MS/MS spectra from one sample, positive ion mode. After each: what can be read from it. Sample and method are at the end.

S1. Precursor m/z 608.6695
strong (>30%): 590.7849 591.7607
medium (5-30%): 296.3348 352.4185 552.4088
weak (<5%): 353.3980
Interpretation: Best ion formula, uncertain: C41H86NO+. RT 4747 s.

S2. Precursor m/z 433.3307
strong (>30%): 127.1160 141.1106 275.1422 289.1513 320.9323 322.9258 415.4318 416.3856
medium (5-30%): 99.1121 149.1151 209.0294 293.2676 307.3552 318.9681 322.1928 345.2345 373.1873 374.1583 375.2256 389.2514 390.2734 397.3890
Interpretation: Best ion formula, uncertain: C27H45O4+. Much of the strong signal is not assigned to this ion. RT 4731 s.

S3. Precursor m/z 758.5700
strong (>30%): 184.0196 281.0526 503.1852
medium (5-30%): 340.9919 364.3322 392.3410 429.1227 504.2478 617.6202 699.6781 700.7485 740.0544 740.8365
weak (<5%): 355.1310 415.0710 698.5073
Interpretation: Best ion formula, uncertain: C42H81NO8P+. RT 4751 s.

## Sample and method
Sample origin: Homo sapiens
Acquired on: LTQ Orbitrap Velos
Study design: Lipidomics of primary human airway epithelial cells infected with recombinant icMERS-CoV or mock-treated, sampled over a 0 to 48 h time course. The design compares infected with time-matched mock cells to define the host lipid response.
Run details: time: 0 h; method: lipidomics, positive mode, LC-MS/MS, LTQ Orbitrap Velos; extract: MPLEx chloroform/methanol, lipid phase; treatment: icMERS-CoV infection; material: primary human airway epithelial cells
Title: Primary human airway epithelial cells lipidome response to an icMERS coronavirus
